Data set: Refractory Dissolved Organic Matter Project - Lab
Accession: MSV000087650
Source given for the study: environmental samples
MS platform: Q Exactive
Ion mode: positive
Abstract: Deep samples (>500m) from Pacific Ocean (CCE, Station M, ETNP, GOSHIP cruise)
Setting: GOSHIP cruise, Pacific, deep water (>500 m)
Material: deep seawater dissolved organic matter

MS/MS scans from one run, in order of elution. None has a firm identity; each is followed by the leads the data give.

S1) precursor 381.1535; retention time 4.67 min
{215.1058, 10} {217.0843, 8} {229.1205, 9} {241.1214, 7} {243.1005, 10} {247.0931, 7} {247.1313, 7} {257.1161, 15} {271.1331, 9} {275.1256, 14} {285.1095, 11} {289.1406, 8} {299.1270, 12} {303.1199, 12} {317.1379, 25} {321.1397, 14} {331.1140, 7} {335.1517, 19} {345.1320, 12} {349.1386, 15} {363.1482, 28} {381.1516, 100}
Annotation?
Likely formula C19H24O8 ([M+H]+, ion C19H25O8+). Confidence 0.76.
Assigned peaks: 215.1058: C14H15O2+ (C5H10O6 lost); 217.0843: C13H13O3+ (C6H12O5 lost); 229.1205: C15H17O2+ (C4H8O6 lost); 241.1214: C16H17O2+ (C3H8O6 lost); 243.1005: C15H15O3+ (C4H10O5 lost); 247.1313: C15H19O3+ (C4H6O5 lost); 257.1161: C16H17O3+ (C3H8O5 lost); 299.1270: C18H19O4+ (CH6O4 lost); 317.1379: C18H21O5+ (CH2O2 + H2O lost); 345.1320: C19H21O6+ (2 H2O lost); 381.1516: C19H25O8+ precursor

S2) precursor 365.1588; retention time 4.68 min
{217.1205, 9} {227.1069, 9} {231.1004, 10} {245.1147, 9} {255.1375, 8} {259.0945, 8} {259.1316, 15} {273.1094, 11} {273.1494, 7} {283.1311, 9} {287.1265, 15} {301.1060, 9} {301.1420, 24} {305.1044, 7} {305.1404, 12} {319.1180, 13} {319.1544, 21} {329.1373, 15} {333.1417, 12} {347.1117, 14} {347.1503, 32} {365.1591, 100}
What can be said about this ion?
Likely formula C19H24O7 ([M+H]+, ion C19H25O7+). Confidence 0.94.
Assigned peaks: 217.1205: C14H17O2+ (C5H8O5 lost); 231.1004: C14H15O3+ (C5H10O4 lost); 255.1375: C17H19O2+ (C2H6O5 lost); 259.0945: C15H15O4+ (C4H10O3 lost); 259.1316: C16H19O3+ (C3H6O4 lost); 283.1311: C18H19O3+ (CH6O4 lost); 287.1265: C17H19O4+ (C2H6O3 lost); 301.1060: C17H17O5+ (C2H8O2 lost); 301.1420: C18H21O4+ (CH2O2 + H2O lost); 329.1373: C19H21O5+ (2 H2O lost); 365.1591: C19H25O7+ precursor

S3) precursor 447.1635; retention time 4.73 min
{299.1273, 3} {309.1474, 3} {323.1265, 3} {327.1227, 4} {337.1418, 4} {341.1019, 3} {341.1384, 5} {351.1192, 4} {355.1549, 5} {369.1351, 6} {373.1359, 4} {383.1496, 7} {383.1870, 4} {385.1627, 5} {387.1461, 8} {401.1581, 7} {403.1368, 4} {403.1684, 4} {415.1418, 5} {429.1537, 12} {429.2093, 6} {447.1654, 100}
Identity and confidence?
The ion is C23H27O9+.

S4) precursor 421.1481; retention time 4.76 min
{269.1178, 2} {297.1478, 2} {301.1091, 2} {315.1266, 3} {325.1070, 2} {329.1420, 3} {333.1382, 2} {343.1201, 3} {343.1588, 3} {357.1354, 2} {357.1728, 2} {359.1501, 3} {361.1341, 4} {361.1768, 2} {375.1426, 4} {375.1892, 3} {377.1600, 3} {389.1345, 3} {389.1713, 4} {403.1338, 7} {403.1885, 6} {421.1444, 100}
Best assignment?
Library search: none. No formula scored well. Neutral losses: CH2O2 to 375.1426.

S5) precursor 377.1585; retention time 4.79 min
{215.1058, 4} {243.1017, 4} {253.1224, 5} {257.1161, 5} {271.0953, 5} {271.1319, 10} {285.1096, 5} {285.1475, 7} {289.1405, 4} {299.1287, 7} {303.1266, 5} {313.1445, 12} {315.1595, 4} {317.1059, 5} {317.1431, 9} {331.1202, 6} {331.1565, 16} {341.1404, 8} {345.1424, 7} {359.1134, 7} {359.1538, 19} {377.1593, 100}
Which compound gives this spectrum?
Best ion formula, uncertain: C20H25O7+. A better scan would help confirm this.

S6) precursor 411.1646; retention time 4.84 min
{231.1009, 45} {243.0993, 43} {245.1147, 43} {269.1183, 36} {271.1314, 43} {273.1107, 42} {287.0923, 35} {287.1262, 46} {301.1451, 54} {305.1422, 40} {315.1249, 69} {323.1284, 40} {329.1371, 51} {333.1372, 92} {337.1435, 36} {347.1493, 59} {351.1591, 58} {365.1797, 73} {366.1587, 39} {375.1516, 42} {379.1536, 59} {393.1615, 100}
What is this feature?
The ion is C20H27O9+. A better scan would help confirm this.

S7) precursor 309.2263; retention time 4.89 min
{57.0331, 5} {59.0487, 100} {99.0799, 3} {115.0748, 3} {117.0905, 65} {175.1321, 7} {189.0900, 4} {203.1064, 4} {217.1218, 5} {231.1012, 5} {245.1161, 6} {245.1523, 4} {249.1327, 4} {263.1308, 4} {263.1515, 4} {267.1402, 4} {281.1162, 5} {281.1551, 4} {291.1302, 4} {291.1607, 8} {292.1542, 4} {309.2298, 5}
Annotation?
Likely PPG (5), CC(O)COC(C)COC(C)COC(C)COC(C)CO or a close isomer (C15H32O6, [M+H]+). Class: Organooxygen compounds. A better scan would help confirm this. Confidence 0.73.
Assigned peaks: 57.0331: C3H5O+; 59.0487: C3H7O+; 117.0905: C6H13O2+ (C9H20O4 lost); 175.1321: C9H19O3+ (C6H14O3 lost)
Structure candidates for C15H32O6 [M+H]+, most likely first: PPG (5), CC(O)COC(C)COC(C)COC(C)COC(C)CO: 0.39; other: 0.61

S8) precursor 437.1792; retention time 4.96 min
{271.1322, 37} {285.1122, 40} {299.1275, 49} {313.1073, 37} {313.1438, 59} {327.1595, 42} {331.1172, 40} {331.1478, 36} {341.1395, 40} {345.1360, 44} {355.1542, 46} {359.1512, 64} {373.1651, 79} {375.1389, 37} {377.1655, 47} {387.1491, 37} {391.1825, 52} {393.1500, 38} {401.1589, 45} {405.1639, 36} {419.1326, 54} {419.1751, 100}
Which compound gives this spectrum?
Best ion formula, uncertain: C22H29O9+.

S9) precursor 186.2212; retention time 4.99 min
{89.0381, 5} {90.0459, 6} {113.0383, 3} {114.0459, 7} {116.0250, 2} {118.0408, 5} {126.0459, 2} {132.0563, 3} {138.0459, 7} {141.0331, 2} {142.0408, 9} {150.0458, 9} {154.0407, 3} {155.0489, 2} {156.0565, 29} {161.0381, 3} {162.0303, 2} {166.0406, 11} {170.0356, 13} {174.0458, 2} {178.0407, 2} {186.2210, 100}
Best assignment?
Best ion formula, uncertain: C12H28N+. The call may need more than this one scan.

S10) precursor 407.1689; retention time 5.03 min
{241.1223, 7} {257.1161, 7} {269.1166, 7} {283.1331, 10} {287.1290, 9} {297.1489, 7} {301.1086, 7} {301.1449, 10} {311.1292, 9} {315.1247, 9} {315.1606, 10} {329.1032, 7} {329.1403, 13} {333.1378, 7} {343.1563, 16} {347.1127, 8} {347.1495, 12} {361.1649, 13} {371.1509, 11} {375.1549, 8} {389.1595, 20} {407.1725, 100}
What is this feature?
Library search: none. No formula scored well.

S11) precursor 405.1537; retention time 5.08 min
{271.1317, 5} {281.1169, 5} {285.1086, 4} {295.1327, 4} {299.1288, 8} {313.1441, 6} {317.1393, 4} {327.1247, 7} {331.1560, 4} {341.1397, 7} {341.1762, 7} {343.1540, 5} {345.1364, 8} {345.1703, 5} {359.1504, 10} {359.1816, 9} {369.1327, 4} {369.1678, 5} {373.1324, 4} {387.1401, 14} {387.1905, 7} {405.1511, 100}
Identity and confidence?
The ion is C21H25O8+. A better scan would help confirm this.

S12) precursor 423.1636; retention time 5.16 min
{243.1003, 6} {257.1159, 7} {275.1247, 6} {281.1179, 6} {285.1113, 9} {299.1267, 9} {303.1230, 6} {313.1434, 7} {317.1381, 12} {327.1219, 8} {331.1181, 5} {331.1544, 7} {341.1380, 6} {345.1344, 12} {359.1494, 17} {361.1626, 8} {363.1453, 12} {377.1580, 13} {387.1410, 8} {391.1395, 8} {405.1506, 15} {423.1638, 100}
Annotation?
Likely formula C21H26O9 ([M+H]+, ion C21H27O9+). Confidence 0.81.
Assigned peaks: 243.1003: C15H15O3+ (C6H12O6 lost); 257.1159: C16H17O3+ (C5H10O6 lost); 285.1113: C17H17O4+ (C4H10O5 lost); 299.1267: C18H19O4+ (C3H8O5 lost); 313.1434: C19H21O4+ (C2H6O5 lost); 317.1381: C18H21O5+ (C3H6O4 lost); 327.1219: C19H19O5+ (C2H8O4 lost); 341.1380: C20H21O5+ (CH6O4 lost); 361.1626: C20H25O6+ (CH2O3 lost); 377.1580: C20H25O7+ (CH2O2 lost); 387.1410: C21H23O7+ (2 H2O lost); 423.1638: C21H27O9+ precursor

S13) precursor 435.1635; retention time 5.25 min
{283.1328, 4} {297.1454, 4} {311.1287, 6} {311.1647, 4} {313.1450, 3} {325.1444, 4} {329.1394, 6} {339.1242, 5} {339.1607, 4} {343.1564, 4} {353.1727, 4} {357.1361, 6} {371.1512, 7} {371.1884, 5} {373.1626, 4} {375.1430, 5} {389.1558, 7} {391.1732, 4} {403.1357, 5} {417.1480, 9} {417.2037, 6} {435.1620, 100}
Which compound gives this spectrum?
The ion is C22H27O9+. A better scan would help confirm this.

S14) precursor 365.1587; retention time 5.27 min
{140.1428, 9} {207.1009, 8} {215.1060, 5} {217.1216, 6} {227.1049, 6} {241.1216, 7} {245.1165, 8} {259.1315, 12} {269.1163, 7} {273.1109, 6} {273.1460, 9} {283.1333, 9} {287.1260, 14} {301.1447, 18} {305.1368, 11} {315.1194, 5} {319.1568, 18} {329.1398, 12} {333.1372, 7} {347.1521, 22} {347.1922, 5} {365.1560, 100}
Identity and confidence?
The ion is C19H25O7+. A better scan would help confirm this.

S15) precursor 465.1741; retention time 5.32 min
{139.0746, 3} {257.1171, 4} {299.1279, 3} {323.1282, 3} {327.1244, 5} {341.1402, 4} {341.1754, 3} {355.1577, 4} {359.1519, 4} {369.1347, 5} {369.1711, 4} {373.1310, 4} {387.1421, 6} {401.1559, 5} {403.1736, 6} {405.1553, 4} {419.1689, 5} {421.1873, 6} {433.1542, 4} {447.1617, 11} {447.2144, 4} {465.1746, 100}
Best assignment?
Best ion formula, uncertain: C23H29O10+.

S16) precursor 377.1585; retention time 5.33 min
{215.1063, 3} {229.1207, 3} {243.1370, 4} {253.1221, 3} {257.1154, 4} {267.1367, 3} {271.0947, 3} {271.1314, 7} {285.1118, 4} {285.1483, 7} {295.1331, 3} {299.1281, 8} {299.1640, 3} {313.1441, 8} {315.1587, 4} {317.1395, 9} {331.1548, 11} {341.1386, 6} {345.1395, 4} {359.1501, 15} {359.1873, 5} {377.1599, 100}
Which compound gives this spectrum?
Likely formula C20H24O7 ([M+H]+, ion C20H25O7+).

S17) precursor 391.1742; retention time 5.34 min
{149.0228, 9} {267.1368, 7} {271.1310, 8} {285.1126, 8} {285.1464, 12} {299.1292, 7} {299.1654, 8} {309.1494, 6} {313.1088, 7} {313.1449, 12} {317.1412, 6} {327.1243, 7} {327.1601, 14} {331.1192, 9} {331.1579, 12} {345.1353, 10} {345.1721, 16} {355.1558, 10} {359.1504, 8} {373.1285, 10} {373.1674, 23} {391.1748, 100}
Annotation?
The ion is C21H27O7+. A better scan would help confirm this.

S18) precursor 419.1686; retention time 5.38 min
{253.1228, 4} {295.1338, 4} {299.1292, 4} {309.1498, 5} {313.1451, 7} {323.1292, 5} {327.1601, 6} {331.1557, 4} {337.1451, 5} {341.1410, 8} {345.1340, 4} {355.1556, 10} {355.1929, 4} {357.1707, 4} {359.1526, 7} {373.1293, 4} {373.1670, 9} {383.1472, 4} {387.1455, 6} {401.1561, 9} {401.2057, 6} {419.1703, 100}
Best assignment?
The ion is C22H27O8+. A better scan would help confirm this.

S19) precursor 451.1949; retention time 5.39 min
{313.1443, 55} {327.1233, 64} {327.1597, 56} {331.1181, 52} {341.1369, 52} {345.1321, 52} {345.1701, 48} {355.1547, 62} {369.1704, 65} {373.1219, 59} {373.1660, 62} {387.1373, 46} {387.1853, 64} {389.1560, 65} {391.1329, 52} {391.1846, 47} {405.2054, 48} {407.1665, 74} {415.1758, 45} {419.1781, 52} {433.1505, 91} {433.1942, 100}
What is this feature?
Best ion formula, uncertain: C23H31O9+. A better scan would help confirm this.

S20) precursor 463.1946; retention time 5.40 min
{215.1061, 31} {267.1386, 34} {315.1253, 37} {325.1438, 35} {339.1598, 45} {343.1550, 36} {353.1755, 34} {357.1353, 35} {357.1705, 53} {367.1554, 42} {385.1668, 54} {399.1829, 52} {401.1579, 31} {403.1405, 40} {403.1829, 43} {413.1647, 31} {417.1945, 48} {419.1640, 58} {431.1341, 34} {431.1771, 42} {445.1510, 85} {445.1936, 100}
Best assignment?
Best ion formula, uncertain: C24H31O9+. A better scan would help confirm this.

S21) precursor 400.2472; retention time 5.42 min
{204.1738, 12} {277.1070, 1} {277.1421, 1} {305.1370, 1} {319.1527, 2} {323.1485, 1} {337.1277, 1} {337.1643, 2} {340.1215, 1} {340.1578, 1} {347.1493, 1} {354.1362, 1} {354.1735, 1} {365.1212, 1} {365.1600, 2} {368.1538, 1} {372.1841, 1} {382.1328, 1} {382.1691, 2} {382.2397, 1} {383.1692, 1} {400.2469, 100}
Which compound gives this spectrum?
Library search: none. Ranked ion formulas (unconfirmed): C24H34NO4+ (score 0.09, explains 20%).

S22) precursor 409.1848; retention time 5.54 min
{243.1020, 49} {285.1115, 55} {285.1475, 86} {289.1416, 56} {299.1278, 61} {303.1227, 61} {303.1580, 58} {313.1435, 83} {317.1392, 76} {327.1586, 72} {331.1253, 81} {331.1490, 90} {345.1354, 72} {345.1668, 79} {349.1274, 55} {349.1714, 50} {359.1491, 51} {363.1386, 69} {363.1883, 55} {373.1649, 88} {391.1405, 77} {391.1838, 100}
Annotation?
Likely formula C21H28O8 ([M+H]+, ion C21H29O8+).
